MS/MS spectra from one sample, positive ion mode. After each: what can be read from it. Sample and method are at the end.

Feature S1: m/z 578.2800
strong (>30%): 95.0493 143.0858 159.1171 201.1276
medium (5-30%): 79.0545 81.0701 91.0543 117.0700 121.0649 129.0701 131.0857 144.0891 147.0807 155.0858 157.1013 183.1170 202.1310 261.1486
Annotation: Assigned ions: 201.1276 C14H17O+, 159.1171 C12H15+, 143.0858 C11H11+, 95.0493 C6H7O+. C26H44NO13+; most likely C26H40O13 as [M+NH4]+. No structure assigned. Confidence 0.88. Elutes at 190 s.

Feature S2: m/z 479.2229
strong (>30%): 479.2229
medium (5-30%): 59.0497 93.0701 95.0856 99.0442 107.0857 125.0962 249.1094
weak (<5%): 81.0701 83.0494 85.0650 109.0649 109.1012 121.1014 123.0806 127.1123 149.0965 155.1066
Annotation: Tentative formulas, best first: C32H31O4+ (95% of fragment height); C20H35N2O11+ (100% of fragment height). Small ions: 107.0857 C8H11+, 95.0856 C7H11+, 93.0701 C7H9+, 81.0701 C6H9+, 59.0497 C3H7O+. Elutes at 190 s.

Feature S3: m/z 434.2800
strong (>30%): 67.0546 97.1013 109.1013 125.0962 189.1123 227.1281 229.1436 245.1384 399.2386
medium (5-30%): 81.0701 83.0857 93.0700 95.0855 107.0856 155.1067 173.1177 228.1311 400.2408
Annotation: Small ions: 109.1013 C8H13+, 107.0856 C8H11+, 97.1013 C7H13+, 83.0857 C6H11+, 67.0546 C5H7+. Elutes at 191 s.

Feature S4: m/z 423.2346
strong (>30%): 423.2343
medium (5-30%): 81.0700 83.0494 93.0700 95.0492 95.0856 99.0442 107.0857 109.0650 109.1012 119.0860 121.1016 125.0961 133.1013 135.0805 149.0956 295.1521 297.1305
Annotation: C21H36NaO7+; most likely C21H36O7 as [M+Na]+. No structure assigned. A better scan would help confirm this. Confidence 0.72. Elutes at 191 s.

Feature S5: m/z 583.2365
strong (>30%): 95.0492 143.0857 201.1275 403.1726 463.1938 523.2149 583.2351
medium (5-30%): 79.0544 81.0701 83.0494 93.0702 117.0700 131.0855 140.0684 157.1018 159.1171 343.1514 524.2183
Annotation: Assigned ions: 403.1726 C20H28NaO7+, 201.1275 C14H17O+, 143.0857 C11H11+, 95.0492 C6H7O+. Tentative composition C26H40NaO13+. Confidence 0.74. Elutes at 192 s.

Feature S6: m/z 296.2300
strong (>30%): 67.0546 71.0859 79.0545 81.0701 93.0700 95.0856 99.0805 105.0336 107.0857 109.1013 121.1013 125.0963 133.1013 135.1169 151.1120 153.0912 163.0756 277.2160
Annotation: Tentative composition C18H31O3+. Class: Fatty Acyls. The selected precursor is its M+1 isotope peak. Confidence 0.90. Elutes at 192 s.

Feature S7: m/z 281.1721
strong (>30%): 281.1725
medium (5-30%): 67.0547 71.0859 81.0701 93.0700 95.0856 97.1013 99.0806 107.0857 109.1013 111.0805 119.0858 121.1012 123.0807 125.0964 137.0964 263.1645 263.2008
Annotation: Composition C14H26NaO4+; not identified further. A better scan would help confirm this. Confidence 0.92. Elutes at 192 s.
Chance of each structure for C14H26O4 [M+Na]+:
  Tetradecanedioic acid, O=C(O)CCCCCCCCCCCCC(=O)O, p=0.14
  other, p=0.86

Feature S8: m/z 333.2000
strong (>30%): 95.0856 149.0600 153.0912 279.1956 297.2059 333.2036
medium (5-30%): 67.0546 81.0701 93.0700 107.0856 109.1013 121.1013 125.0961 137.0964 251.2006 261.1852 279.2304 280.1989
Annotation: Small ions: 121.1013 C9H13+, 109.1013 C8H13+, 95.0856 C7H11+, 93.0700 C7H9+, 81.0701 C6H9+. Elutes at 193 s.

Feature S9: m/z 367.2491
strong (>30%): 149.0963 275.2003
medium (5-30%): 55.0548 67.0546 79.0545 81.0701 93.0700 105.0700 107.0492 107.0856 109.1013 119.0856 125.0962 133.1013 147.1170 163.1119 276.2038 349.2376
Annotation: Peaks explained: 275.2003 C18H27O2+, 149.0963 C10H13O+, 107.0856 C8H11+, 107.0492 C7H7O+. Tentatively the lipid MG 18:4;O (C21H34O5, [M+H]+). Confidence 0.68. Elutes at 193 s.

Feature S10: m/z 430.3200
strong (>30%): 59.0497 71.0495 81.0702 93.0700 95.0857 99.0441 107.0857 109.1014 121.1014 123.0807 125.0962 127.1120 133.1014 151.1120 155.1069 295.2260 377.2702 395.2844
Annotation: Main product ions: 377.2702 C23H37O4+, 125.0962 C8H13O+. C23H44NO6+; most likely C23H40O6 as [M+NH4]+. No structure assigned. Confidence 0.88. Elutes at 194 s.

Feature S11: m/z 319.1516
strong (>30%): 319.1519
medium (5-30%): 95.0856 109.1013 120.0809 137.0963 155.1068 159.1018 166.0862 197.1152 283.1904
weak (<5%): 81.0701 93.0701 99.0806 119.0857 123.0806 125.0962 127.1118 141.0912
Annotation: Small ions: 120.0809 C8H10N+, 119.0857 C9H11+, 109.1013 C8H13+, 95.0856 C7H11+, 81.0701 C6H9+. Possible markers: 120.0809 (phenylalanine immonium). Elutes at 194 s.

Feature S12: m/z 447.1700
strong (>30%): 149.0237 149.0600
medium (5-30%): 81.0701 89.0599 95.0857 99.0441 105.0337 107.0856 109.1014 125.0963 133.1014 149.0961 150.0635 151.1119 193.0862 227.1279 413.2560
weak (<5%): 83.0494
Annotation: Small ions: 109.1014 C8H13+, 107.0856 C8H11+, 95.0857 C7H11+, 89.0599 C4H9O2+, 81.0701 C6H9+. Possible markers: 89.0599 (polyethylene glycol unit). Elutes at 194 s.

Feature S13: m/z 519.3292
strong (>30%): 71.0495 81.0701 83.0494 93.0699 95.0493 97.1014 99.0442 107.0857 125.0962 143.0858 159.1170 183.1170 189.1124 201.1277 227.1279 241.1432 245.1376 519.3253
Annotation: Tentative formulas, best first: C30H47O7+ (100% of fragment height). Small ions: 159.1170 C12H15+, 143.0858 C11H11+, 107.0857 C8H11+, 93.0699 C7H9+, 81.0701 C6H9+. Elutes at 195 s.

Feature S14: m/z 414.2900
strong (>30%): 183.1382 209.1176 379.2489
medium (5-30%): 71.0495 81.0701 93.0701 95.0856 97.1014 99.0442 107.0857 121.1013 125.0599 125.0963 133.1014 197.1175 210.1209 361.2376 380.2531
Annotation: Small ions: 107.0857 C8H11+, 97.1014 C7H13+, 95.0856 C7H11+, 93.0701 C7H9+, 81.0701 C6H9+. Elutes at 195 s.

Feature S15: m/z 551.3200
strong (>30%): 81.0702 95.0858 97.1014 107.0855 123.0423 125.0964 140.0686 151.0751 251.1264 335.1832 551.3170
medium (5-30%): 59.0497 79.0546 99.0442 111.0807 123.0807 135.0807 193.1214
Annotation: Tentative formulas, best first: C28H48NaO9+ (95% of fragment height). Small ions: 107.0855 C8H11+, 97.1014 C7H13+, 95.0858 C7H11+, 81.0702 C6H9+, 59.0497 C3H7O+. Elutes at 195 s.

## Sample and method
Organism: Homo sapiens
Acquired on: Q Exactive
Run details: extract: ethanol-water (9:1); method: C18 reverse phase, positive ESI, Q Exactive; material: arm skin swab; time: day 4
